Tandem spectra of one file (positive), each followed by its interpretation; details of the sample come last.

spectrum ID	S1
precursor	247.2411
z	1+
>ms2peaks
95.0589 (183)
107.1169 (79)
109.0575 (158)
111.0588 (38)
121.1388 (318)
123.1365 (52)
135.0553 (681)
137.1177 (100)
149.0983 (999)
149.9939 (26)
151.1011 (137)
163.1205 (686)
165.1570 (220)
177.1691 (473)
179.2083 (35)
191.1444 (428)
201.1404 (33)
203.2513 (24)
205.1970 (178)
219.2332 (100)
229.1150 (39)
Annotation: Composition C18H31+; not identified further. This scan alone may not settle the call. Some main peaks are unassigned, so the spectrum may be mixed. Retention time: 2480 s.

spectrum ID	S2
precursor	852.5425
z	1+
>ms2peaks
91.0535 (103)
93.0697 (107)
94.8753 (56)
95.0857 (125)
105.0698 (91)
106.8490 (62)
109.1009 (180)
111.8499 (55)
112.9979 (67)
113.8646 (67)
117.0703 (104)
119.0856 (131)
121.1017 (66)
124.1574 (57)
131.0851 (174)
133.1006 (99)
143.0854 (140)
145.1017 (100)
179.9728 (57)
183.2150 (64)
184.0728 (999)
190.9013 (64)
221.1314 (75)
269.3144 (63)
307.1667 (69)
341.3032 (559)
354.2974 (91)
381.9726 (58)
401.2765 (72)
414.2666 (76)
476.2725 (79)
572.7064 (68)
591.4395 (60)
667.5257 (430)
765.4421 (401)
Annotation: Fragments with one fitting formula: 143.0854 C11H11+, 133.1006 C10H13+, 131.0851 C10H11+, 119.0856 C9H11+, 117.0703 C9H9+, 109.1009 C8H13+, 105.0698 C8H9+, 95.0857 C7H11+, 93.0697 C7H9+, 91.0535 C7H7+. Formula: undetermined. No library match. Retention time: 2494 s.

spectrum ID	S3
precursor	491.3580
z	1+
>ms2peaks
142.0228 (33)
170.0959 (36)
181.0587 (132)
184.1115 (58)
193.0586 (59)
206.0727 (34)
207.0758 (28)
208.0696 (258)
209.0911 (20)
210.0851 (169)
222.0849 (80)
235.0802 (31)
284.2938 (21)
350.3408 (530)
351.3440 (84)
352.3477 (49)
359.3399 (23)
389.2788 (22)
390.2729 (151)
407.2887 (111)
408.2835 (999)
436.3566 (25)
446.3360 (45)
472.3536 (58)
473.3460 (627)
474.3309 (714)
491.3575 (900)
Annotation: Tentative formulas, best first: C27H47N4O4+, score 0.76. The first would be C27H46N4O4 as [M+H]+. If C27H47N4O4+: main product ions: 474.3309 C27H44N3O4+, 473.3460 C27H45N4O3+, 446.3360 C26H44N3O3+, 408.2835 C22H38N3O4+, 407.2887 C23H39N2O4+, 390.2729 C22H36N3O3+, 350.3408 C23H44NO+, 184.1115 C13H14N+. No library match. Retention time: 2496 s.

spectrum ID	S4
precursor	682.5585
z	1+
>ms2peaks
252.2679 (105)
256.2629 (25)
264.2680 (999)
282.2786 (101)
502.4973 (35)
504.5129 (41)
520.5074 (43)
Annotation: Likely the lipid HexCer 34:1;O2 (C40H77NO8, [M+H-H2O]+). Confidence 0.72. Retention time: 2499 s.
Fragment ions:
- 252.2679: C17H34N+
- 264.2680: C18H34N+
- 282.2786: C18H36NO+
- 504.5129: C34H66NO+ loss of C6H10O6
- 520.5074: C34H66NO2+ loss of C6H10O5

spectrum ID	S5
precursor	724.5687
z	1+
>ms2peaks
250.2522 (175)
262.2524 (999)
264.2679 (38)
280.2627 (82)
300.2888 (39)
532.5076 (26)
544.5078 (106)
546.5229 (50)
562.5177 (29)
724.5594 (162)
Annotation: Tentatively the lipid HexCer 36:3;O2 (C42H77NO8, [M+H]+). Confidence 0.64. Retention time: 2502 s.
Fragment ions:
- 250.2522: C17H32N+
- 262.2524: C18H32N+
- 280.2627: C18H34NO+
- 544.5078: C36H66NO2+ loss of C6H12O6
- 546.5229: C36H68NO2+ loss of C6H10O6

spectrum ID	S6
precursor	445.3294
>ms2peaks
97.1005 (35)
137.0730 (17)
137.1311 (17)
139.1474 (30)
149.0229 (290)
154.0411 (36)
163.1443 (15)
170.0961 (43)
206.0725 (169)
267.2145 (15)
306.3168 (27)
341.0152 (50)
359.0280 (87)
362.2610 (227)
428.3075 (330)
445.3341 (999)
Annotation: Reads as siloxane background ion. This scan alone may not settle the call. Confidence 0.93. Retention time: 2534 s.

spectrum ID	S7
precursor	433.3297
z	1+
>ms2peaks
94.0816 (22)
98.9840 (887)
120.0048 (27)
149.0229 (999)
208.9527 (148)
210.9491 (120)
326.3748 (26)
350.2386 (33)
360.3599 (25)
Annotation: Tentative composition C27H45O4+. Some main peaks are unassigned, so the spectrum may be mixed. Retention time: 2536 s.

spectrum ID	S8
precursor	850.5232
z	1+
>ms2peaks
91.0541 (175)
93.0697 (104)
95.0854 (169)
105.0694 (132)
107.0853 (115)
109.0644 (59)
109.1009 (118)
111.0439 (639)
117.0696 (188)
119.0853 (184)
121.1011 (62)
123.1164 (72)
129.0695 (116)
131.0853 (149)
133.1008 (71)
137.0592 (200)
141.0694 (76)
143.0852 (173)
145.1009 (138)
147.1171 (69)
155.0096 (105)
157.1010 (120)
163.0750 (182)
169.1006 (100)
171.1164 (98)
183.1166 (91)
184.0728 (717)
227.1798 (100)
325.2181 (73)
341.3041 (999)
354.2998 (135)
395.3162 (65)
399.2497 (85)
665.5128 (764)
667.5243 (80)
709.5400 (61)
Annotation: Fragments with one fitting formula: 171.1164 C13H15+, 169.1006 C13H13+, 157.1010 C12H13+, 147.1171 C11H15+, 145.1009 C11H13+, 143.0852 C11H11+, 141.0694 C11H9+, 133.1008 C10H13+, 131.0853 C10H11+, 129.0695 C10H9+, 123.1164 C9H15+, 121.1011 C9H13+, 119.0853 C9H11+, 117.0696 C9H9+, 111.0439 C6H7O2+, 109.1009 C8H13+, 109.0644 C7H9O+, 107.0853 C8H11+, 105.0694 C8H9+, 95.0854 C7H11+, 93.0697 C7H9+, 91.0541 C7H7+. Formula: undetermined. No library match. Retention time: 2538 s.

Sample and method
Organism: Mus musculus
Mass spectrometer: LTQ Orbitrap Velos
Study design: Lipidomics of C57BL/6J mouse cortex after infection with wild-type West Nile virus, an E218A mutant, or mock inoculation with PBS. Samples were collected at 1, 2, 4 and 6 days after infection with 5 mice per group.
Material: brain cortex
Method: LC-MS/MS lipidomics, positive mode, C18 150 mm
Time: 6 days
Strain: C57BL/6J
Extract: MPLEx chloroform/methanol, lipid phase
Treatment: West Nile virus E218A mutant
Project: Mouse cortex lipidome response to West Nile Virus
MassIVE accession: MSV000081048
